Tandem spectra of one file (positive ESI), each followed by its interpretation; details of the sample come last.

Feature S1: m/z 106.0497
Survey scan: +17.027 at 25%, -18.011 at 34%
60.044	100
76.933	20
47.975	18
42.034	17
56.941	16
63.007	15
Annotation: Likely SERINE, NC(CO)C(=O)O (C3H7NO3, [M+H]+). Likely class: Carboxylic acids and derivatives. A better scan would help confirm this. (p = 0.79). It comes off at 16.6 min. Collision energy 50.
Chance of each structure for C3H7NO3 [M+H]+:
- 79% SERINE, NC(CO)C(=O)O
- 21% not listed
Peak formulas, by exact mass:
- 42.034: C2H4N+ loss of CH2O2 + H2O
- 60.044: C2H6NO+ loss of CH2O2

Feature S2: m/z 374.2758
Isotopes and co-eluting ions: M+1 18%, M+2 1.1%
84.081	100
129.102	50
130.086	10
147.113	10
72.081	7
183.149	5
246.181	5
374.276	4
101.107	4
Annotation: Tentatively lysylvalyllysine, CC(C)C(NC(=O)C(N)CCCCN)C(=O)NC(CCCCN)C(=O)O or a related isomer (C17H35N5O4, [M+H]+). Likely class: Polypeptides. (p = 0.52). It comes off at 16.6 min. Collision energy 50.
Chance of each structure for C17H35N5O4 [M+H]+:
- 52% lysylvalyllysine, CC(C)C(NC(=O)C(N)CCCCN)C(=O)NC(CCCCN)C(=O)O
- 48% not listed
Peak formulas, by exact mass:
- 72.081: C4H10N+
- 84.081: C5H10N+
- 101.107: C5H13N2+
- 129.102: C6H13N2O+
- 130.086: C6H12NO2+
- 147.113: C6H15N2O2+
- 183.149: C10H19N2O+
- 246.181: C11H24N3O3+
- 374.276: C17H36N5O4+ precursor

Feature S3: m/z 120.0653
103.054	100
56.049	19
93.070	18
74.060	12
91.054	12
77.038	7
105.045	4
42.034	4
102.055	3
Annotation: The ion is C4H10NO3+. The spectrum may be mixed. It comes off at 16.6 min. Collision energy 50.

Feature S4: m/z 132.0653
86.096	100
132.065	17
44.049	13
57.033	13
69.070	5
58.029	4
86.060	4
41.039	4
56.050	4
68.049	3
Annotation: The ion is C5H10NO3+. Some main peaks are unassigned, so the spectrum may be mixed. The spectrum may be mixed. It comes off at 16.6 min. Collision energy 50.

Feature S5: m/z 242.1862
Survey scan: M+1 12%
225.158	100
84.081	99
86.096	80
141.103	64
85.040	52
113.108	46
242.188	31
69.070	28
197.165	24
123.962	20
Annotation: C12H24N3O2+; most likely C12H23N3O2 as [M+H]+. No structure assigned. (p = 0.74). It comes off at 16.6 min. Collision energy 50.
Chance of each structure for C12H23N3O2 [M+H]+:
- 34% 3-(4-aminobutyl)-6-(2-methylpropyl)piperazine-2,5-dione, CC(C)CC1NC(=O)C(CCCCN)NC1=O
- 12% 3-(4-aminobutyl)-6-[(2S)-butan-2-yl]piperazine-2,5-dione, CCC(C)C1NC(=O)C(CCCCN)NC1=O (in silico)
- 54% not listed
Peak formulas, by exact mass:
- 69.070: C5H9+
- 84.081: C5H10N+
- 85.040: C3H5N2O+
- 86.096: C5H12N+
- 113.108: C6H13N2+
- 141.103: C7H13N2O+
- 197.165: C11H21N2O+ loss of CH3NO
- 242.188: C12H24N3O2+ precursor

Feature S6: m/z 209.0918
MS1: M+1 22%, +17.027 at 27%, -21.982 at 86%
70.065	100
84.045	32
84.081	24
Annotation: C10H13N2O3+; most likely C10H12N2O3 as [M+H]+. No structure assigned. (p = 0.72). It comes off at 16.6 min. Collision energy 50.
Chance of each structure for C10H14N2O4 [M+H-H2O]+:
- 10% PyroGlu-Pro, O=C1CCC(C(=O)N2CCCC2C(=O)O)N1
- 90% not listed
Peak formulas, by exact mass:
- 70.065: C4H8N+
- 84.045: C4H6NO+
- 84.081: C5H10N+

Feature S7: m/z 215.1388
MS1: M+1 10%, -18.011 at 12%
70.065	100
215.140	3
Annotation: Likely H-Pro-Val-OH, CC(C)C(NC(=O)C1CCCN1)C(=O)O or a close isomer (C10H18N2O3, [M+H]+). Likely class: Carboxylic acids and derivatives. (p = 0.78). It comes off at 16.6 min. Collision energy 50.
Chance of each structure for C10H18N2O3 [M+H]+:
- 78% H-Pro-Val-OH, CC(C)C(NC(=O)C1CCCN1)C(=O)O
- 22% not listed
Peak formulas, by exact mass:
- 70.065: C4H8N+
- 215.140: C10H19N2O3+ precursor

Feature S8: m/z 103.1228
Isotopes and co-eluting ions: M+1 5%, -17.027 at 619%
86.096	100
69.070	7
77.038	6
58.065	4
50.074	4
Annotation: Likely Cadaverine, NCCCCCN (C5H14N2, [M+H]+). Likely class: Organonitrogen compounds. (p = 0.75). It comes off at 16.6 min. Collision energy 50.
Chance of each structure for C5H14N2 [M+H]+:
- 75% Cadaverine, NCCCCCN
- 25% not listed
Peak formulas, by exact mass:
- 86.096: C5H12N+ loss of NH3

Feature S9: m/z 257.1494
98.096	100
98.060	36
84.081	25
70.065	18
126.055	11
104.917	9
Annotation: C12H21N2O4+; most likely C12H20N2O4 as [M+H]+. No structure assigned. Likely class: Carboxylic acids and derivatives. (p = 0.76) The spectrum may be mixed. It comes off at 16.6 min. Collision energy 50.
Chance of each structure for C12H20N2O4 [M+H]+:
- 10% CCC(C)C(NC(=O)CN1CCCC1=O)C(=O)O
- 6% CC(C)CC(NC(=O)C1CCCN1C=O)C(=O)O (in silico)
- 5% CCC(C)C(NC(=O)C1CCCN1C=O)C(=O)O (in silico)
- 3% CC(C)CC(NC(=O)CN1CCCC1=O)C(=O)O
- 76% not listed
Peak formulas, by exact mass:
- 70.065: C4H8N+
- 84.081: C5H10N+
- 98.060: C5H8NO+
- 98.096: C6H12N+
- 126.055: C6H8NO2+

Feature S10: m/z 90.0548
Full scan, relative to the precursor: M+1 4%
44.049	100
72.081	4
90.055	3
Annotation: Tentatively Alanine, CC(N)C(=O)O (C3H7NO2, [M+H]+). Likely class: Carboxylic acids and derivatives. (p = 0.51). It comes off at 16.6 min. Collision energy 50.
Chance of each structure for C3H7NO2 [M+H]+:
- 51% Alanine, CC(N)C(=O)O
- 13% Sarcosine, CNCC(=O)O
- 36% not listed
Peak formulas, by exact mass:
- 44.049: C2H6N+ loss of CH2O2
- 90.055: C3H8NO2+ precursor

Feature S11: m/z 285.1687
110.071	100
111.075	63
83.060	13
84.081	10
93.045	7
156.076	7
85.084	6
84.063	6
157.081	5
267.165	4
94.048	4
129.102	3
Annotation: Low-mass fragments fit 110.071 C5H8N3+, 93.045 C5H5N2+, 84.081 C5H10N+, 83.060 C4H7N2+. Formula: undetermined. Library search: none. The spectrum may be mixed. It comes off at 16.6 min. Collision energy 50.

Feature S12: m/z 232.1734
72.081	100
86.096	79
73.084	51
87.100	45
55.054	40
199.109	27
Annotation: Tentatively ValylIsoleucine, CCC(C)C(NC(=O)C(N)C(C)C)C(=O)O or a related isomer (C11H22N2O3, [M+H]+). Likely class: Carboxylic acids and derivatives. The selected precursor is its M+1 isotope peak. (p = 0.51). It comes off at 16.7 min. Collision energy 50.

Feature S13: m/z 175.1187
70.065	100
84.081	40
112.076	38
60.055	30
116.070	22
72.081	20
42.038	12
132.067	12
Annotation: Likely Arginine, NC(N)=NCCCC(N)C(=O)O (C6H14N4O2, [M+H]+). Likely class: Carboxylic acids and derivatives. (p = 0.79) The spectrum may be mixed. It comes off at 16.7 min. Collision energy 50.
Chance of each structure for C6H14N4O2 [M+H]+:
- 79% Arginine, NC(N)=NCCCC(N)C(=O)O
- 21% not listed
Peak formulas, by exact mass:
- 70.065: C4H8N+
- 72.081: C4H10N+
- 84.081: C5H10N+ loss of CH5N3O2
- 116.070: C5H10NO2+ (*CCCC(N)C(=O)O)

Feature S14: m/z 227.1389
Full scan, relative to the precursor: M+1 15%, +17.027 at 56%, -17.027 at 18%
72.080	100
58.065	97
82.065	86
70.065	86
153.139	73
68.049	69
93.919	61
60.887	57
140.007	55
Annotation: Best ion formula, uncertain: C11H19N2O3+. (p = 0.79). It comes off at 16.7 min. Collision energy 50.
Chance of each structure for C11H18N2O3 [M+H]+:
- 11% CN(C)C1(Cc2cc(CCO)on2)COC1
- 89% not listed
Peak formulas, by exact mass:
- 58.065: C3H8N+
- 68.049: C4H6N+
- 70.065: C4H8N+
- 72.080: C4H10N+
- 82.065: C5H8N+
- 153.139: C9H17N2+ loss of C2H2O3

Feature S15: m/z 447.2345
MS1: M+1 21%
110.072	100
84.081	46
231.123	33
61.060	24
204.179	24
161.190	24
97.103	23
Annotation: Best ion formula, uncertain: C21H31N6O5+. (p = 0.54). It comes off at 16.7 min. Collision energy 50.
Chance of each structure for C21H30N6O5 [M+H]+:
- 11% NCCCCC(NC(=O)C(N)Cc1cnc[nH]1)C(=O)NC(Cc1ccc(O)cc1)C(=O)O
- 4% NCCCCC(N)C(=O)NC(Cc1cnc[nH]1)C(=O)NC(Cc1ccc(O)cc1)C(=O)O
- 4% NCCCCC(NC(=O)C(Cc1ccc(O)cc1)NC(=O)C(N)Cc1cnc[nH]1)C(=O)O
- 81% not listed
Peak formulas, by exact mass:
- 84.081: C5H10N+
- 110.072: C5H8N3+

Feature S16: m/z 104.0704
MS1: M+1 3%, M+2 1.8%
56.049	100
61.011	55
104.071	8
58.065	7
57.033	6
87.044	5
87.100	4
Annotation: C4H10NO2+; most likely C4H9NO2 as [M+H]+. No structure assigned. (p = 0.86). It comes off at 16.7 min. Collision energy 50.
Chance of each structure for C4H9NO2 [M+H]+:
- 11% (3-aminooxetan-3-yl)methanol, NC1(CO)COC1
- 89% not listed
Peak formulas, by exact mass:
- 56.049: C3H6N+ loss of CH4O2
- 57.033: C3H5O+ loss of CH5NO
- 58.065: C3H8N+ loss of CH2O2
- 87.044: C4H7O2+ loss of NH3
- 104.071: C4H10NO2+ precursor

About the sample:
Organism: Escherichia coli
MS platform: Thermo Orbitrap Exploris 240
Time: 4 h
Strain: clinical isolate
Dose: 4x MIC
Material: culture supernatant
Data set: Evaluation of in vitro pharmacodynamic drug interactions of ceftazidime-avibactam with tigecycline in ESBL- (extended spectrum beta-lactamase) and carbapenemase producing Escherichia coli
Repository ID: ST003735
